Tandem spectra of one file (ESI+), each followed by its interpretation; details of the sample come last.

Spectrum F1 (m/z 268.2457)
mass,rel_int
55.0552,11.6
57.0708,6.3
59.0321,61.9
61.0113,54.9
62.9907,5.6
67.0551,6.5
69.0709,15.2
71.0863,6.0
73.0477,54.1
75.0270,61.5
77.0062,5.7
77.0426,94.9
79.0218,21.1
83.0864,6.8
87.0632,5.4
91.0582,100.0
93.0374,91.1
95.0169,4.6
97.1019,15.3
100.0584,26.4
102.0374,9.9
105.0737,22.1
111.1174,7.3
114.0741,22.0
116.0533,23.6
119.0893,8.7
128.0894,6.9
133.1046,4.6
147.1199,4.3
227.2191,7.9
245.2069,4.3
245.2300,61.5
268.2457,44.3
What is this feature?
Fragments with one fitting formula: 67.0551 C5H7+, 57.0708 C4H9+, 55.0552 C4H7+. RT = 13.8 min

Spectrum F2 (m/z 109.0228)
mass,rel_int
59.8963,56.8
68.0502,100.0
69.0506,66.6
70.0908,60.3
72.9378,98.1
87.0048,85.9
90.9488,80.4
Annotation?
Likely inorganic or metal-containing ion. This scan alone may not settle the call. RT = 13.9 min

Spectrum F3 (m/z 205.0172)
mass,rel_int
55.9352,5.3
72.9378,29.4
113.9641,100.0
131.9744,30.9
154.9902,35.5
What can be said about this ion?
Likely inorganic or metal-containing ion. RT = 13.9 min

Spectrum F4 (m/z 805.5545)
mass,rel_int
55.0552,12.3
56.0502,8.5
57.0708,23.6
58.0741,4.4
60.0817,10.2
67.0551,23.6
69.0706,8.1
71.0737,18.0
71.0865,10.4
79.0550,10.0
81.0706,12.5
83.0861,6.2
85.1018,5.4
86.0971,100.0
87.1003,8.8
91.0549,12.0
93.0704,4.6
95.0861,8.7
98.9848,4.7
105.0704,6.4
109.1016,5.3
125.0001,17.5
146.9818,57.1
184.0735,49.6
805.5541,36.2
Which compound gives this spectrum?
Ion formula probably C45H78N2O8P+. This ion alone may not settle the call. RT = 13.9 min.
Peaks: 55.0552 = C4H7+; 56.0502 = C3H6N+; 57.0708 = C4H9+; 60.0817 = C3H10N+; 67.0551 = C5H7+; 69.0706 = C5H9+; 71.0865 = C5H11+; 79.0550 = C6H7+; 81.0706 = C6H9+; 83.0861 = C6H11+; 85.1018 = C6H13+; 86.0971 = C5H12N+; 91.0549 = C7H7+; 93.0704 = C7H9+; 95.0861 = C7H11+; 98.9848 = H4O4P+; 105.0704 = C8H9+; 109.1016 = C8H13+; 125.0001 = C2H6O4P+; 184.0735 = C5H15NO4P+; 805.5541 = C45H78N2O8P+ precursor

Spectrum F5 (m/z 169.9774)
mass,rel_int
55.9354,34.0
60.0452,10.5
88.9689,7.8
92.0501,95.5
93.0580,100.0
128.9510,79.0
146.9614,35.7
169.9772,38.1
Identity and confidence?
Likely inorganic or metal-containing ion. RT = 13.9 min

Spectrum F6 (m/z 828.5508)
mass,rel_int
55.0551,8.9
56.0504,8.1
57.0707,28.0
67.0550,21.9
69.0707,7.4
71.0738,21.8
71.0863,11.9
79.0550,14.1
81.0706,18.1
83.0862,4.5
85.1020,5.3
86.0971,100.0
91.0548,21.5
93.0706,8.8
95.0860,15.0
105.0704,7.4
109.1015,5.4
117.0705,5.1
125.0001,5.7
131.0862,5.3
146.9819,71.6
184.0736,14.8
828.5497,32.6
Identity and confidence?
Likely the lipid PC 38:6 (C46H80NO8P, [M+Na]+). RT = 13.9 min.
Peaks: 55.0551 = C4H7+; 56.0504 = C3H6N+; 57.0707 = C4H9+; 67.0550 = C5H7+; 69.0707 = C5H9+; 71.0863 = C5H11+; 79.0550 = C6H7+; 81.0706 = C6H9+; 83.0862 = C6H11+; 85.1020 = C6H13+; 86.0971 = C5H12N+; 91.0548 = C7H7+; 93.0706 = C7H9+; 95.0860 = C7H11+; 105.0704 = C8H9+; 109.1015 = C8H13+; 117.0705 = C9H9+; 131.0862 = C10H11+; 146.9819 = C2H5NaO4P+; 828.5497 = C46H80NNaO8P+ precursor

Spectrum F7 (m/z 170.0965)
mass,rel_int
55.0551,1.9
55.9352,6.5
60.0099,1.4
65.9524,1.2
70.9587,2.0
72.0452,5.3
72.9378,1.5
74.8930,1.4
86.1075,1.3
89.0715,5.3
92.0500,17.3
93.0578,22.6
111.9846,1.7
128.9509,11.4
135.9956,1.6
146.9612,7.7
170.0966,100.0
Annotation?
Ion formula C12H12N+; adduct and structure open. Likely class: Benzene and substituted derivatives. This scan alone may not settle the call. RT = 14.0 min.
Peaks: 55.0551 = C4H7+; 92.0500 = C6H6N+ (C6H6 lost); 93.0578 = C6H7N+•; 170.0966 = C12H12N+ precursor

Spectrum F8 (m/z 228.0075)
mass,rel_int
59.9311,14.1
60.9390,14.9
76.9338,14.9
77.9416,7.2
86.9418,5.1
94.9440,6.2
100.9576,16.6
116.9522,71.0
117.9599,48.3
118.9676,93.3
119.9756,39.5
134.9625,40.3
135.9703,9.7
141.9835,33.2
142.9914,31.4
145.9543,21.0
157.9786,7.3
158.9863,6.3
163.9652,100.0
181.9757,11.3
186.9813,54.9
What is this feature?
Likely inorganic or metal-containing ion. RT = 14.0 min

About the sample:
Organism: Mus musculus
Acquired on: Q Exactive
Preparation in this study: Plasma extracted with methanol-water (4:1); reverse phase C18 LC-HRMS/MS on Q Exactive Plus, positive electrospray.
Strain: C57Bl/6j
Material: blood plasma
Treatment: antibiotics
Method: C18 positive, Q Exactive Plus
Extract: methanol-water (4:1)
Health: healthy
Project: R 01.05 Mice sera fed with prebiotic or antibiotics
Tags: C57Bl/6, Mice, plasma
